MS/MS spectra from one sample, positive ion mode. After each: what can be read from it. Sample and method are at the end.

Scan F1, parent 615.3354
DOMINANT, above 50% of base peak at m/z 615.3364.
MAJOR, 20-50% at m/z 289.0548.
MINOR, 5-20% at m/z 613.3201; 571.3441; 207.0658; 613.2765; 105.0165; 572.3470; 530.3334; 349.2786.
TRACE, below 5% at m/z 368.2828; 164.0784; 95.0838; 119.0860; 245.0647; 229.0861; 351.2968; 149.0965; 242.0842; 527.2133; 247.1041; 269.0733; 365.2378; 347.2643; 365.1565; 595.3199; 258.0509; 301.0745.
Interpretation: Best ion formula, uncertain: C29H52NaO12+. This ion alone may not settle the call. Elutes at 252 s.

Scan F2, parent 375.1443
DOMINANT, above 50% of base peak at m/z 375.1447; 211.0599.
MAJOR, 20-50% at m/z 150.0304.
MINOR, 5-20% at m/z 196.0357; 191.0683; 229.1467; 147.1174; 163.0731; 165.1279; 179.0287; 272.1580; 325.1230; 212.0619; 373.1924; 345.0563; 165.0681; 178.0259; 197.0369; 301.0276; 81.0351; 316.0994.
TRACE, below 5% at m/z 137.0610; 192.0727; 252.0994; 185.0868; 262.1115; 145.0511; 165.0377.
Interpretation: Ion C20H23O7+, likely [M+H]+ of C20H22O7; structure open. Elutes at 254 s.
Structure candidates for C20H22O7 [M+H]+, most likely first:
- COc1ccc(C=CC(=O)c2c(O)cc(OC)c(OC)c2OC)c(OC)c1 (4%)
- 3',4',5,7,8-Pentamethoxyflavanone, COc1ccc(C2CC(=O)c3c(OC)cc(OC)c(OC)c3O2)cc1OC (4%)
- COc1ccc(C=CC(=O)c2c(O)cc(OC)c(OC)c2OC)cc1OC (4%)
- something else (88%)

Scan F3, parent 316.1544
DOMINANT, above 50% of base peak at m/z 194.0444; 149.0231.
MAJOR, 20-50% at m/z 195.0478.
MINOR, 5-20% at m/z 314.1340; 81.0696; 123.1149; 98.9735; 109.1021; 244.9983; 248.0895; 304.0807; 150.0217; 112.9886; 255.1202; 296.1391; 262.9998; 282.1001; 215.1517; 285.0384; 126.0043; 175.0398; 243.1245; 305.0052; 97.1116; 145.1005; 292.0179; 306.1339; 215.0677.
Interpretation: Assigned ions: 194.0444 C9H8NO4+, 175.0398 C10H7O3+, 149.0231 C8H5O3+, 145.1005 C11H13+, 109.1021 C8H13+, 81.0696 C6H9+. Best ion formula, uncertain: C18H22NO4+. Elutes at 253 s.

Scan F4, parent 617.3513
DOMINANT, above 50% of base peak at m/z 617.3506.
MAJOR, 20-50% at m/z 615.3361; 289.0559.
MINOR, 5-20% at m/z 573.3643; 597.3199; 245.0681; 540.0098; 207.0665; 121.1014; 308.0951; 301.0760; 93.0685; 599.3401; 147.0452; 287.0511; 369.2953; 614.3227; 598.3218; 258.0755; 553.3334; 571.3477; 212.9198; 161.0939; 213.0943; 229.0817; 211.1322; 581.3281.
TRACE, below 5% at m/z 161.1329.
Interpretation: Ion formula C29H54NaO12+; adduct and structure open. This ion alone may not settle the call. Elutes at 245 s.

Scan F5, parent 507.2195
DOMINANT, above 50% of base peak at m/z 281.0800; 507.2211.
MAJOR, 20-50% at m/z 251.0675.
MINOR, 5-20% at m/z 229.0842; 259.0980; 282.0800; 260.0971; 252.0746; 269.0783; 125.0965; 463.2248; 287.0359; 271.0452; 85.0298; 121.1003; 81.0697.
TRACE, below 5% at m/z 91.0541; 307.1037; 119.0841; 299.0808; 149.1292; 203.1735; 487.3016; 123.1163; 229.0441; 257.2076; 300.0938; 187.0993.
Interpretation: Small ions: 125.0965 C8H13O+, 81.0697 C6H9+. Elutes at 255 s.

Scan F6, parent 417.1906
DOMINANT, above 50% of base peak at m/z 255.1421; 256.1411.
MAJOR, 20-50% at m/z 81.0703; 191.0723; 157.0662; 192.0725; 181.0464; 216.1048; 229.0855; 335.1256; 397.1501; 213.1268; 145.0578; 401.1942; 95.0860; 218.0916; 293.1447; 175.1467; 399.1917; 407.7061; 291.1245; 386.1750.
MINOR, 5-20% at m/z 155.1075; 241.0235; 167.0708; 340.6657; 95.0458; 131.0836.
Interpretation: Best ion formula, uncertain: C23H29O7+. A better scan would help confirm this. Elutes at 250 s.

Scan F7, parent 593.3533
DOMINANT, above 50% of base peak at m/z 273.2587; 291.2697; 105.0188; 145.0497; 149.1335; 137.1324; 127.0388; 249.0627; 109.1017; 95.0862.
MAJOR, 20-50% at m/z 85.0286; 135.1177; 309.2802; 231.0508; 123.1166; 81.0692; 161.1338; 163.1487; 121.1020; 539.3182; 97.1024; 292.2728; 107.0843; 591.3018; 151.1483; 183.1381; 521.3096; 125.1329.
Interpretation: Ion C29H53O12+, likely [M+H]+ of C29H52O12; structure open. Elutes at 247 s.

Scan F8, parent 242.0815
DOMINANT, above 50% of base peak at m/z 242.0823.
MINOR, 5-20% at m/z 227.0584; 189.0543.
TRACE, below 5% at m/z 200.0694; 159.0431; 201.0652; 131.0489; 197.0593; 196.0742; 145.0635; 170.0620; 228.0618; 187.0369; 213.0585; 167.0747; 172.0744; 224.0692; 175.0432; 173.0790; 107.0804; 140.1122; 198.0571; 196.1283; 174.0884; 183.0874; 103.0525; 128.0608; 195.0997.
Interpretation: Ion formula C14H12NO3+; adduct and structure open. A better scan would help confirm this. Elutes at 254 s.
Structure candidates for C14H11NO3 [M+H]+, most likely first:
- Koeniginequinone A, COc1ccc2c3c([nH]c2c1)C(=O)C=C(C)C3=O (6%)
- 1,3-dihydroxy-N-methylacridone, Cn1c2ccccc2c(=O)c2c(O)cc(O)cc21 (6%)
- 8-methoxy-3-methyl-9H-carbazole-1,4-dione, COc1cccc2c3c([nH]c12)C(=O)C=C(C)C3=O (5%)
- 1,3-dihydroxy-5-methyl-10H-acridin-9-one, Cc1cccc2c(=O)c3c(O)cc(O)cc3[nH]c12 (3%)
- something else (80%)

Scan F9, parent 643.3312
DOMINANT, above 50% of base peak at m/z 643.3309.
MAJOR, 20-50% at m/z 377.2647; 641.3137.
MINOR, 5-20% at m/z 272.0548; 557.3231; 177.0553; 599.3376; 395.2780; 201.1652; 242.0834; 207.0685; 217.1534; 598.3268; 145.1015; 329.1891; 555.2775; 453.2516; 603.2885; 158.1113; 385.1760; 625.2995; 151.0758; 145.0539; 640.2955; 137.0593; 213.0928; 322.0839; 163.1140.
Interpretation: Small ions: 151.0758 C9H11O2+, 145.1015 C11H13+. Elutes at 251 s.

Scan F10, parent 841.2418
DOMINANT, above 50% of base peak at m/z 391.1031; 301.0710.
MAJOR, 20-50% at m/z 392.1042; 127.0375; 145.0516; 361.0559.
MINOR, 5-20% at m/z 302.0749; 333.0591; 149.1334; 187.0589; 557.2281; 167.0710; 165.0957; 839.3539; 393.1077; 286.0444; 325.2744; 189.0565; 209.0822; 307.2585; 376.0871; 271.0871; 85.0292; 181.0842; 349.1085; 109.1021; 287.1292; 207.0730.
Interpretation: Best ion formula, uncertain: C37H45O22+. Elutes at 244 s.

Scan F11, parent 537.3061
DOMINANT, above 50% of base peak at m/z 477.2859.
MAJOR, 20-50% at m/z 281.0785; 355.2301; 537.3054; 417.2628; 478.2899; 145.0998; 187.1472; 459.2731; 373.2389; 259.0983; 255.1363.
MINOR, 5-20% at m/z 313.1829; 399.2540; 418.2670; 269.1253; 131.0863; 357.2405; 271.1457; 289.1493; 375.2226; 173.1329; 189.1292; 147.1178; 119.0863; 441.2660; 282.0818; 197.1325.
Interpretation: Best ion formula, uncertain: C29H45O9+. This ion alone may not settle the call. Elutes at 255 s.

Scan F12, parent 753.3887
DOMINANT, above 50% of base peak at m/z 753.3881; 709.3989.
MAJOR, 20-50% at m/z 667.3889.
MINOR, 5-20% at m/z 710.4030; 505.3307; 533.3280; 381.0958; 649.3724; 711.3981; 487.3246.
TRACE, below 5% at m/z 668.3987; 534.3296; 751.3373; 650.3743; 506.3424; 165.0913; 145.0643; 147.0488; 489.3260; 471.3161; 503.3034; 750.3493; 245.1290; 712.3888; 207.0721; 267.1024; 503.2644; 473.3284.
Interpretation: Mass differences fit CO2 to 709.3989, C3H2O3 to 667.3889. Elutes at 254 s.

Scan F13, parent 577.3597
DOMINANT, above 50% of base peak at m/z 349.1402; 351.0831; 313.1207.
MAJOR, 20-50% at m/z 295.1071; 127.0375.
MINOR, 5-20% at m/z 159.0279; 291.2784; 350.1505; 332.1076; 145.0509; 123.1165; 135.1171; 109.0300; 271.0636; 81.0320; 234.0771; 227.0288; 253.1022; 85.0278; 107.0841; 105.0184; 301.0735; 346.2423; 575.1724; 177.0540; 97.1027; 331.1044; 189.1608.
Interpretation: Best ion formula, uncertain: C29H53O11+. This ion alone may not settle the call. Much of the strong signal is not assigned to this ion. Elutes at 246 s.

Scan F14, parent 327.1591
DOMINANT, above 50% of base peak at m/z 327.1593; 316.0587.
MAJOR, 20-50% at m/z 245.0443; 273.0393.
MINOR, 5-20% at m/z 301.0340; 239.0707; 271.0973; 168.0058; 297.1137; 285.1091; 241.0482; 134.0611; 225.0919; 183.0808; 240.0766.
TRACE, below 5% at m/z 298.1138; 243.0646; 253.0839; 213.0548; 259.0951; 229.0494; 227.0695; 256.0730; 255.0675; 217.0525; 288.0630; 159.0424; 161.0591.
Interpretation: Fragment formulas: 271.0973 C16H15O4+, 239.0707 C15H11O3+, 225.0919 C15H13O2+, 183.0808 C13H11O+. Best ion formula, uncertain: C20H23O4+. Much of the strong signal is not assigned to this ion. Elutes at 252 s.

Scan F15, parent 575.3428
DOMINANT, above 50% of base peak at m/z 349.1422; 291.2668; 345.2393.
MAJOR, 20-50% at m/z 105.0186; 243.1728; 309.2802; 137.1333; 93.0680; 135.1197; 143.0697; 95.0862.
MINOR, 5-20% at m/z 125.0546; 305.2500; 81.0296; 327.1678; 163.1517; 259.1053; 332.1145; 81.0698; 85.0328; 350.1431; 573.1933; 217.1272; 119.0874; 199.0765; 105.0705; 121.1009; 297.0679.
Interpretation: Best ion formula, uncertain: C29H51O11+. A better scan would help confirm this. Elutes at 248 s.

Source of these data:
Source: Citrus sinensis
Mass spectrometer: maXis 4G
Preparation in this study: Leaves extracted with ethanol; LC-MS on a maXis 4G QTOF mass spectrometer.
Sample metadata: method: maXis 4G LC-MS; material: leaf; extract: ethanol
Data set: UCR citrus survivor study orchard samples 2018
